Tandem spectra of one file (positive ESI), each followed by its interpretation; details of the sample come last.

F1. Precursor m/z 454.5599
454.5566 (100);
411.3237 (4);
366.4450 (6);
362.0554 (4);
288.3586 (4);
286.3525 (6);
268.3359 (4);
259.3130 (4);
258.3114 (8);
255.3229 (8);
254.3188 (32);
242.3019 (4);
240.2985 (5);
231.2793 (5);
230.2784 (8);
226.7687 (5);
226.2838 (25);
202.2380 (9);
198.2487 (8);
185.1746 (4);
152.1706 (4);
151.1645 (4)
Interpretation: No confident formula. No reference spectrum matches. tR 678 s.

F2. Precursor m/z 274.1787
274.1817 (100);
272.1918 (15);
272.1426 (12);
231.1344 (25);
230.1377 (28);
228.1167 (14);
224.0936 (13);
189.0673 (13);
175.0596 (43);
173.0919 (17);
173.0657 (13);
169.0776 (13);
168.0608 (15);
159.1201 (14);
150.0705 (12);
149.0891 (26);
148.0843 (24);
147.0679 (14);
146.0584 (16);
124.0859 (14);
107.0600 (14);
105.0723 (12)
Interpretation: No confident formula. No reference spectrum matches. tR 625 s.

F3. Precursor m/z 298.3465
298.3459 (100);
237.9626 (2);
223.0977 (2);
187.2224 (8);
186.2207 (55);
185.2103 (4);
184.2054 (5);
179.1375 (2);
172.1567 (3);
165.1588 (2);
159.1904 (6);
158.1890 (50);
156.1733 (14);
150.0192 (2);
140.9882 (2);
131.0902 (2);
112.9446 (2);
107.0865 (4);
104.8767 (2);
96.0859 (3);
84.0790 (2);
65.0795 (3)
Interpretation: Ion formula probably C20H44N+. This scan alone may not settle the call. tR 394 s.

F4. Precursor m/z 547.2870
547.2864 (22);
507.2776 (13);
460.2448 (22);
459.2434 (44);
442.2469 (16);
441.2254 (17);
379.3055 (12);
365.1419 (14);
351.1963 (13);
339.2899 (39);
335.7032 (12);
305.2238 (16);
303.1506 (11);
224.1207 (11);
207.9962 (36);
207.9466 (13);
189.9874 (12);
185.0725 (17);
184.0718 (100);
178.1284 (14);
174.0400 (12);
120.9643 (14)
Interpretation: Ion formula probably C24H46NNaO9P+. What was isolated is the M+1 isotope of that ion. Estimated probability 0.52. tR 376 s.

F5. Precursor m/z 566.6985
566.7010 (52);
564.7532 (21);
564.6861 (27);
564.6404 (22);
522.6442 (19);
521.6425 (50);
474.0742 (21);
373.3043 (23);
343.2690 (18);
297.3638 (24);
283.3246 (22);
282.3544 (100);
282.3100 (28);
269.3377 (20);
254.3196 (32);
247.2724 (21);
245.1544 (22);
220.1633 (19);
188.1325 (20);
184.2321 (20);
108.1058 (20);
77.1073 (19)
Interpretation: Precursor loses C2H7N to 521.6425. No confident formula. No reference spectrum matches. tR 674 s.

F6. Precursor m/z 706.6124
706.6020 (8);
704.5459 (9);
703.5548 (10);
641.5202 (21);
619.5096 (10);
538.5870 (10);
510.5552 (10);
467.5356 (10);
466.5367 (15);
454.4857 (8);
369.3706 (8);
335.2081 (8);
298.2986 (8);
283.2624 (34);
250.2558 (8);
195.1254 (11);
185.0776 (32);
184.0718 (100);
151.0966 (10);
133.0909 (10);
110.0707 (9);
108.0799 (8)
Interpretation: Fragments with one fitting formula: 110.0707 C5H8N3+, 108.0799 C7H10N+. No confident formula. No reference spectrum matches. tR 694 s.

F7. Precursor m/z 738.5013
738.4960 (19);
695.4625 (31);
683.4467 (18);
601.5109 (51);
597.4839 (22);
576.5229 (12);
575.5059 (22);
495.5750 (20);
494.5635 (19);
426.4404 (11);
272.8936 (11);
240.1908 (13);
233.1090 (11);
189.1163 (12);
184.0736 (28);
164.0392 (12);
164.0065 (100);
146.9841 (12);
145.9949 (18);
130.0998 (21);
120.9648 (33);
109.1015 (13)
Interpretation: Ion formula probably C39H74NNaO8P+. Estimated probability 0.57. tR 785 s.
Fragment ions: 738.4960 = precursor | 695.4625 = C37H69NaO8P+ | 597.4839 = C37H66NaO4+ | 575.5059 = C37H67O4+ | 494.5635 = C34H72N+ | 146.9841 = C4H4O4P+ | 109.1015 = C8H13+

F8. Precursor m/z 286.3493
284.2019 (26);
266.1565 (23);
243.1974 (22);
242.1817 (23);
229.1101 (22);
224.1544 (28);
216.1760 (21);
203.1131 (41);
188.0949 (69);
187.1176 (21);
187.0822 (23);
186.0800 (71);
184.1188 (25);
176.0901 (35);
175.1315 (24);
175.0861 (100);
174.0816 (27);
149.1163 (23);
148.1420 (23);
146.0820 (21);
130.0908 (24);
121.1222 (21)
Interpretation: No confident formula. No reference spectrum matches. tR 674 s.

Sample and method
Study organism: Pseudomonas aeruginosa group
MS platform: maXis
Study design: Sputum samples from people with cystic fibrosis, healthy controls and a control group were grown in artificial media mimicking the CF lung at different pH values. The design tests how medium pH affects the metabolome of the resulting cultures. Raw sputum samples are also included.
Health: cystic fibrosis
Material: sputum culture in artificial CF medium
Setting: pH 5.5
Data set: WinCF pH Experiments
